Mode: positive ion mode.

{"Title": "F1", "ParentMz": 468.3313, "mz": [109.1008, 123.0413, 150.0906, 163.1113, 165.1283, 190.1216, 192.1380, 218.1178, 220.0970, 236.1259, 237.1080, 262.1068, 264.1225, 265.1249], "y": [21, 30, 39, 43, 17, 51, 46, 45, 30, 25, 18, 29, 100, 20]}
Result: By mass alone: 163.1113 C11H15O+, 150.0906 C9H12NO+, 109.1008 C8H13+. No confident formula. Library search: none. tR 362 s.

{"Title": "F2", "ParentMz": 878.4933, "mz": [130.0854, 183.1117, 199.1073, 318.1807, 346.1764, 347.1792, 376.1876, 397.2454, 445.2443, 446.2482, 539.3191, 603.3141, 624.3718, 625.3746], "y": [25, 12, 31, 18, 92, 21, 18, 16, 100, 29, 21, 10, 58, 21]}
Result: By mass alone: 130.0854 C6H12NO2+. No confident formula. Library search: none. tR 284 s.

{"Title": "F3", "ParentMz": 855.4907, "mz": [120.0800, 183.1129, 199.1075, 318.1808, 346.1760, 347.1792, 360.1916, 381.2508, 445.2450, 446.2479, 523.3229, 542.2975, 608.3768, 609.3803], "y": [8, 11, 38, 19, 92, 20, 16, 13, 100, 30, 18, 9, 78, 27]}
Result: By mass alone: 120.0800 C8H10N+. No confident formula. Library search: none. tR 296 s.

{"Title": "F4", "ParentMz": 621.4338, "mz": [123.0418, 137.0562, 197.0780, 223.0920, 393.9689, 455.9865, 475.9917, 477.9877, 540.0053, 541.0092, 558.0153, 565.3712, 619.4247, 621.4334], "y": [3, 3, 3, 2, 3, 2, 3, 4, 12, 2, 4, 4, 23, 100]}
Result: Mass differences fit C4H8 to 565.3712. No confident formula. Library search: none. tR 434 s.

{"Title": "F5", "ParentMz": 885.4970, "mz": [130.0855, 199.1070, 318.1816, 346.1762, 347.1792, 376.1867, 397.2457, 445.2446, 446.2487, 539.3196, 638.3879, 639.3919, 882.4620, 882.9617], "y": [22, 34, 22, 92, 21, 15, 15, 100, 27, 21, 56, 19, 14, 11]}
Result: By mass alone: 130.0855 C6H12NO2+. No confident formula. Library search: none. tR 287 s.

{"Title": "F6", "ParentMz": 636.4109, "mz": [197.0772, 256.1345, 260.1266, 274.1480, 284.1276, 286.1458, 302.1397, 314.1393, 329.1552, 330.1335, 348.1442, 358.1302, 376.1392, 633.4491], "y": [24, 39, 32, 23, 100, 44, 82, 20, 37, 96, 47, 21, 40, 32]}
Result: No confident formula. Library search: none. tR 399 s.

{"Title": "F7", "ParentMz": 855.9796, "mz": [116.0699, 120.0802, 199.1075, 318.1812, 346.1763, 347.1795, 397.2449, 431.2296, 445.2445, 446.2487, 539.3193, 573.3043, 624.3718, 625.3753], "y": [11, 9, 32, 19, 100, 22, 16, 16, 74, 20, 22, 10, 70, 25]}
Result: By mass alone: 120.0802 C8H10N+, 116.0699 C5H10NO2+. No confident formula. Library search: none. tR 282 s.

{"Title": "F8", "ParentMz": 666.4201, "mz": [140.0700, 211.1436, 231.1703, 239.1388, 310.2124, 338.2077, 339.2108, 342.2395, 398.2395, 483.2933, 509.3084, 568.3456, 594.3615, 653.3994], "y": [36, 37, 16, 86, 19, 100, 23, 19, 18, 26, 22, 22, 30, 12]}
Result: By mass alone: 140.0700 C7H10NO2+. No confident formula. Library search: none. tR 275 s.

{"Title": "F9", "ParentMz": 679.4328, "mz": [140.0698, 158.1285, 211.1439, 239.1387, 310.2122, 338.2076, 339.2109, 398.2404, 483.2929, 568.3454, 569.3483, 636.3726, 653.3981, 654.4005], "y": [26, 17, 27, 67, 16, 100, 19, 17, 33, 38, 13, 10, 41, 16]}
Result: By mass alone: 158.1285 C7H16N3O+, 140.0698 C7H10NO2+. No confident formula. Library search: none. tR 265 s.

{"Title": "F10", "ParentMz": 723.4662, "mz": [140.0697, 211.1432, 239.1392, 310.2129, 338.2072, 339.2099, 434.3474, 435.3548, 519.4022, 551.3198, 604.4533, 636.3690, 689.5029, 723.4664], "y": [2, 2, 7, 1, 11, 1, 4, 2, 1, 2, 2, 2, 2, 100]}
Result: By mass alone: 140.0697 C7H10NO2+. No confident formula. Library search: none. tR 270 s.

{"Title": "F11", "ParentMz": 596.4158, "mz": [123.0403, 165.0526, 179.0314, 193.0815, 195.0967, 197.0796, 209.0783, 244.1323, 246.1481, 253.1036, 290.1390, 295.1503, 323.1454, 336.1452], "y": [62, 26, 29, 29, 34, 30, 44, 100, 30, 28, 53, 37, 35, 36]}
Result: No confident formula. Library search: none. tR 386 s.

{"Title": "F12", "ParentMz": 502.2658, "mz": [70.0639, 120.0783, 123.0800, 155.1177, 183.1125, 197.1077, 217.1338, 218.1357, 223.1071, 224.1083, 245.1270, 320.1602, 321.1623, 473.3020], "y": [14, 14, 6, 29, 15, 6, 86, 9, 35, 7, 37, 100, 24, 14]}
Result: By mass alone: 155.1177 C8H15N2O+, 123.0800 C8H11O+. No confident formula. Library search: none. tR 307 s.

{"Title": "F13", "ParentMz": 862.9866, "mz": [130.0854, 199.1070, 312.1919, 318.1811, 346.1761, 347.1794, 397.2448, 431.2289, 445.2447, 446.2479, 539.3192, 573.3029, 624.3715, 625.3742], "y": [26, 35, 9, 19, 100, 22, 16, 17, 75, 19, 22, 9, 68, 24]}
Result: By mass alone: 130.0854 C6H12NO2+. No confident formula. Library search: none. tR 295 s.

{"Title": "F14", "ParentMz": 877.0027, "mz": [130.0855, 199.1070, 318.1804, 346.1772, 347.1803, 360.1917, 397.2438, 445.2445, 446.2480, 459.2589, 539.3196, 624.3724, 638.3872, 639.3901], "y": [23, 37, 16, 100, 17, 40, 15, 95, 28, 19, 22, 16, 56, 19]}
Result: By mass alone: 130.0855 C6H12NO2+. No confident formula. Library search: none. tR 305 s.

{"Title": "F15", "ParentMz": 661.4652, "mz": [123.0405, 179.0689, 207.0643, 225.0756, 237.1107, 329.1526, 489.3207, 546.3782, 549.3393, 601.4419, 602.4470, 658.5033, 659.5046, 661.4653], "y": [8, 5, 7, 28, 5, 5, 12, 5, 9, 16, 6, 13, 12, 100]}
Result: Mass differences fit C2H4O2 to 601.4419. No confident formula. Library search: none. tR 468 s.

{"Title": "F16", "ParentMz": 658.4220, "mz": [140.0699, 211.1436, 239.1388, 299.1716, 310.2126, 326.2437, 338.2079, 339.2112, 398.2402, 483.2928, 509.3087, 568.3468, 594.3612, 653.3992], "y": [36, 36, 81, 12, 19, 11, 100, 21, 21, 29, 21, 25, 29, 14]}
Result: By mass alone: 140.0699 C7H10NO2+. No confident formula. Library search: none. tR 279 s.

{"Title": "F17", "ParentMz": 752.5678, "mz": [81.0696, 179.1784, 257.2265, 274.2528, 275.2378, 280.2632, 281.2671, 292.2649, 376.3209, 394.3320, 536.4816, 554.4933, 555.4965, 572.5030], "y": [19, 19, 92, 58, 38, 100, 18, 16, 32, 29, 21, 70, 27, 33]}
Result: Mass differences fit C6H12O6 to 572.5030. By mass alone: 81.0696 C6H9+. No confident formula. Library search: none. tR 432 s.

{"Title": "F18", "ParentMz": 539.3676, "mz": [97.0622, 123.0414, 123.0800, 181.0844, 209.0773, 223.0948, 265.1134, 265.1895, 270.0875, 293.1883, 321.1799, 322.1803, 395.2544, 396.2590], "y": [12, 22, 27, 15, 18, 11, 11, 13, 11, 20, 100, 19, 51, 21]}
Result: By mass alone: 123.0800 C8H11O+. No confident formula. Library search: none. tR 358 s.

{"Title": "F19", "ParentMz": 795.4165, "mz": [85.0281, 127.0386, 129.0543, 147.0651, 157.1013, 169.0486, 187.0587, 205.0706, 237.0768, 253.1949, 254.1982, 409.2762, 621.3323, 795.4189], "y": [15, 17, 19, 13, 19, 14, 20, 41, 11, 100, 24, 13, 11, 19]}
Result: By mass alone: 147.0651 C6H11O4+, 129.0543 C6H9O3+, 127.0386 C6H7O3+, 85.0281 C4H5O2+. No confident formula. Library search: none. tR 263 s.

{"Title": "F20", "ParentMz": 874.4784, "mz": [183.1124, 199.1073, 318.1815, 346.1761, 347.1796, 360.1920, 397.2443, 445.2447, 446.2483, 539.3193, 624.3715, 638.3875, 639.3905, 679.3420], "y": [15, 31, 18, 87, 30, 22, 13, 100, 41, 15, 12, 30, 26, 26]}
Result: No confident formula. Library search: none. tR 287 s.

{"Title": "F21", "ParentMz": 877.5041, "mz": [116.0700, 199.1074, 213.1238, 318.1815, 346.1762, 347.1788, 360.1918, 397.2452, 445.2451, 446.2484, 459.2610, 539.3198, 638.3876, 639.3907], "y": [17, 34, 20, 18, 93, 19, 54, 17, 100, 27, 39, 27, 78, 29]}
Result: By mass alone: 116.0700 C5H10NO2+. No confident formula. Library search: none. tR 293 s.

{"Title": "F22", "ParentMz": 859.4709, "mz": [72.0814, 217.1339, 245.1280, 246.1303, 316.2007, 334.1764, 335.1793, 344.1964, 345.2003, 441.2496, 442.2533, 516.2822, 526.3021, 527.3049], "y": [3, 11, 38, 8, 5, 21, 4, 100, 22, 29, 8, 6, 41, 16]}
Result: Best ion formula, uncertain: C45H63N8O9+. Class: Carboxylic acids and derivatives. tR 344 s.

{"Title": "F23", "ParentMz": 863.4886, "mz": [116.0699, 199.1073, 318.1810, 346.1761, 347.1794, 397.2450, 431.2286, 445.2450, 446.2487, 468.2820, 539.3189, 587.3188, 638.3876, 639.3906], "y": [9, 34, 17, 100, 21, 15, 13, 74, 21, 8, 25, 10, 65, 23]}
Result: By mass alone: 116.0699 C5H10NO2+. No confident formula. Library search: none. tR 284 s.

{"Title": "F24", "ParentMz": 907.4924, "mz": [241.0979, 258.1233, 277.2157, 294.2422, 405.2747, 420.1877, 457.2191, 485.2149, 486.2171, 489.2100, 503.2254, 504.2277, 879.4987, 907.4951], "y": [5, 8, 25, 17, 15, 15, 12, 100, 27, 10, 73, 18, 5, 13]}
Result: Fragments: 503.2254 C27H35O9+, 485.2149 C27H33O8+, 277.2157 C18H29O2+. Tentatively Aselacin C, CCCCCC=CC=CC(=O)CCCCCCCC(=O)NC(CCC(N)=O)C(=O)NC1C(=O)NCCC(=O)NC(Cc2c[nH]c3ccccc23)C(=O)NC(CO)C(=O)NCC(=O)OC1C or a related isomer (C46H66N8O11, [M+H]+). tR 276 s.
Candidates for C46H66N8O11 [M+H]+, with the chance of each: Aselacin C, CCCCCC=CC=CC(=O)CCCCCCCC(=O)NC(CCC(N)=O)C(=O)NC1C(=O)NCCC(=O)NC(Cc2c[nH]c3ccccc23)C(=O)NC(CO)C(=O)NCC(=O)OC1C 0.52 | not listed 0.48

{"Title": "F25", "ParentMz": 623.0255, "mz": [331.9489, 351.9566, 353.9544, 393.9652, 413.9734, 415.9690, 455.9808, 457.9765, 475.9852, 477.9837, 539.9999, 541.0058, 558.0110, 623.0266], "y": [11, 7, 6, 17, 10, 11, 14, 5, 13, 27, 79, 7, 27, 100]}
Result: Reads as inorganic or metal-containing ion. tR 601 s.

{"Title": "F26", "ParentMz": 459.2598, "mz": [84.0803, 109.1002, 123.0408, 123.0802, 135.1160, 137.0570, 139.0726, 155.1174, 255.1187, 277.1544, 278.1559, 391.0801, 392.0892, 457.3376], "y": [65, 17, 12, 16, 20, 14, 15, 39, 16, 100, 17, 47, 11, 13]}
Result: Ion C24H35N4O5+, likely [M+H]+ of C24H34N4O5; structure open. A better scan would help confirm this. tR 342 s.

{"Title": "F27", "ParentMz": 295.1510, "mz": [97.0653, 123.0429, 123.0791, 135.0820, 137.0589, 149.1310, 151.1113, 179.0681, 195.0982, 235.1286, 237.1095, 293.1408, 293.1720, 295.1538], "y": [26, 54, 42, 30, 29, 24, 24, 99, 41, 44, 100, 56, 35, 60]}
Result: Mass differences fit C2H4O2 to 235.1286. By mass alone: 151.1113 C10H15O+. No confident formula. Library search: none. tR 397 s.

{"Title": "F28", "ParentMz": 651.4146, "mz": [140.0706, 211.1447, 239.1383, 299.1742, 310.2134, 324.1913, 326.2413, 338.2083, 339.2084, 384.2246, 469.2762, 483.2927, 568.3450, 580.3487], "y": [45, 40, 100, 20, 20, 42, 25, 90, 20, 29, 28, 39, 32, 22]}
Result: By mass alone: 140.0706 C7H10NO2+. No confident formula. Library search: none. tR 283 s.

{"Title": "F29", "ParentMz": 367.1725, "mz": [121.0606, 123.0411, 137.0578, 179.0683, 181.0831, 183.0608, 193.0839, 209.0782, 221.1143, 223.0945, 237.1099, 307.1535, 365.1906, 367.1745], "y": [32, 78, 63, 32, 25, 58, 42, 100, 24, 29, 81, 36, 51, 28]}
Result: Mass differences fit C6H10O4 to 221.1143. Ion C17H28NaO7+, likely [M+Na]+ of C17H28O7; structure open. tR 547 s.

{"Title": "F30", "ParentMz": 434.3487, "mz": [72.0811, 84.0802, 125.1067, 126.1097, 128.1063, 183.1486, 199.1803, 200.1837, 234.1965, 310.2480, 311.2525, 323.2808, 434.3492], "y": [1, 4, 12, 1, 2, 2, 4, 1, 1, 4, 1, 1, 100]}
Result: By mass alone: 128.1063 C7H14NO+, 125.1067 C7H13N2+, 84.0802 C5H10N+, 72.0811 C4H10N+. Tentative formulas, best first: C24H44N5O2+, score 0.61. Top candidate: [M+H]+ of C24H43N5O2. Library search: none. tR 268 s.

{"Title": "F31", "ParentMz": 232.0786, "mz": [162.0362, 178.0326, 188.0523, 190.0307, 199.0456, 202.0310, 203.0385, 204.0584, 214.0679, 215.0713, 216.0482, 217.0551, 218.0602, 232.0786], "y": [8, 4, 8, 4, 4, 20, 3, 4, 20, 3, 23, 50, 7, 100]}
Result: Mass differences fit H2O to 214.0679. Assigned ions: 214.0679 C13H12NS+, 202.0310 C11H8NOS+, 190.0307 C10H8NOS+, 188.0523 C11H10NS+, 162.0362 C9H8NS+. Best ion formula, uncertain: C13H14NOS+. tR 292 s.

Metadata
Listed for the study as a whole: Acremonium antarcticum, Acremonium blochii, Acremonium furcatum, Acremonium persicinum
Mass spectrometer: impact HD
Preparation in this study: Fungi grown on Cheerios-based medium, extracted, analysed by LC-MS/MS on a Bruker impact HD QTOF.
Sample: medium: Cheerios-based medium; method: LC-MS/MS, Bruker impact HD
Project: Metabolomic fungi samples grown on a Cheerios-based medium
Tags: Metabolomic, fungi, Microbes, Cheerios
Accession: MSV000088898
